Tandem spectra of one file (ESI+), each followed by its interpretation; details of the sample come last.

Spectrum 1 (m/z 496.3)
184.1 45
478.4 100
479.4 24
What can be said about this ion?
Best ion formula, uncertain: C24H51NO7P+. The call may need more than this one scan. Eluted at 1733 s. Collision energy 35.

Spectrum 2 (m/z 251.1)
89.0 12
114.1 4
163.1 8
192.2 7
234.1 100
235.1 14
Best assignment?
Best ion formula, uncertain: C13H19N2O3+. The call may need more than this one scan. (p = 0.78) The spectrum may be mixed. Eluted at 891 s. Collision energy 35.

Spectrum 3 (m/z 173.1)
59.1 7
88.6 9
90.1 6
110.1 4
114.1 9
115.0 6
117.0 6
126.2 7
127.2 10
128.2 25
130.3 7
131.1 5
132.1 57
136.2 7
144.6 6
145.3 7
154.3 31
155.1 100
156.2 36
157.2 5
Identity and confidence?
Best ion formula, uncertain: C8H17N2O2+. The call may need more than this one scan. Eluted at 701 s. Collision energy 35.

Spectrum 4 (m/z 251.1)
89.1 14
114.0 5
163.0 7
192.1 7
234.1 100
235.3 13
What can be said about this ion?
Best ion formula, uncertain: C13H19N2O3+. The call may need more than this one scan. The spectrum may be mixed. Eluted at 888 s. Collision energy 35.

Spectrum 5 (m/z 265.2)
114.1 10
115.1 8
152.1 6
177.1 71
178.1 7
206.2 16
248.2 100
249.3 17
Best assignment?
Best ion formula, uncertain: C14H21N2O3+. The call may need more than this one scan. Eluted at 1000 s. Collision energy 35.

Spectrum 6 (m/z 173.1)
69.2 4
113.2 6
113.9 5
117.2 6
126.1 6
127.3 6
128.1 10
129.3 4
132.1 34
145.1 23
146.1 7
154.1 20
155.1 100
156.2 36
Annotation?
Best ion formula, uncertain: C8H17N2O2+. The call may need more than this one scan. Eluted at 698 s. Collision energy 35.

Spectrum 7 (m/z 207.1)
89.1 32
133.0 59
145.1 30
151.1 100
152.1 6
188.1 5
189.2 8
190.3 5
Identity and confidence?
Best ion formula, uncertain: C11H15N2O2+. The call may need more than this one scan. (p = 0.63). Eluted at 849 s. Collision energy 35.

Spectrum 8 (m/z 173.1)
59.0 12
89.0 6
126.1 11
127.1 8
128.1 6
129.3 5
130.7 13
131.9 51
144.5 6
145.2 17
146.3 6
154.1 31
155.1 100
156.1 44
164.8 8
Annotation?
Best ion formula, uncertain: C8H17N2O2+. The call may need more than this one scan. The spectrum may be mixed. Eluted at 719 s. Collision energy 35.

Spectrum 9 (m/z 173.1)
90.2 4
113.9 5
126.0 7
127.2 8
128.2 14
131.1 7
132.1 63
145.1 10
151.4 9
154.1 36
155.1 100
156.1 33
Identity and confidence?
Best ion formula, uncertain: C8H17N2O2+. The call may need more than this one scan. Eluted at 721 s. Collision energy 35.

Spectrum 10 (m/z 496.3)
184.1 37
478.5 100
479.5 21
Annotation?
Best ion formula, uncertain: C24H51NO7P+. The call may need more than this one scan. The spectrum may be mixed. Eluted at 1703 s. Collision energy 35.

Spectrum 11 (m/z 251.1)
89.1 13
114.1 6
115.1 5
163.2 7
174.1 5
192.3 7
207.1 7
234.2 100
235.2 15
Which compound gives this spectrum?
Best ion formula, uncertain: C13H19N2O3+. The call may need more than this one scan. Eluted at 894 s. Collision energy 35.

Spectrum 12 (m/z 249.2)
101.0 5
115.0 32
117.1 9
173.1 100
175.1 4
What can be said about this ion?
Best ion formula, uncertain: C13H29O4+. The call may need more than this one scan. Eluted at 2037 s. Collision energy 35.

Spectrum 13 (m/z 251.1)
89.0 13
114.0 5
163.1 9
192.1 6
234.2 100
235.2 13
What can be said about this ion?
Best ion formula, uncertain: C13H19N2O3+. The call may need more than this one scan. The spectrum may be mixed. Eluted at 873 s. Collision energy 35.

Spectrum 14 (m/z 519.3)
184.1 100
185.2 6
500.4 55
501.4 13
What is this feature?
Best ion formula, uncertain: C30H47O7+. The call may need more than this one scan. Eluted at 2230 s. Collision energy 35.

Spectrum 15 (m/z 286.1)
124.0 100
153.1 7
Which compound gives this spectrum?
Best ion formula, uncertain: C12H16NO7+. The call may need more than this one scan. Eluted at 770 s. Collision energy 35.

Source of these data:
Organism listed for the study: Solanum melongena
MS platform: LTQ-FT (Thermo Fisher Scientific)
Run details: cultivar: Senryounigou; tissue: flesh of fruit; organism: Solanum melongena
Dataset: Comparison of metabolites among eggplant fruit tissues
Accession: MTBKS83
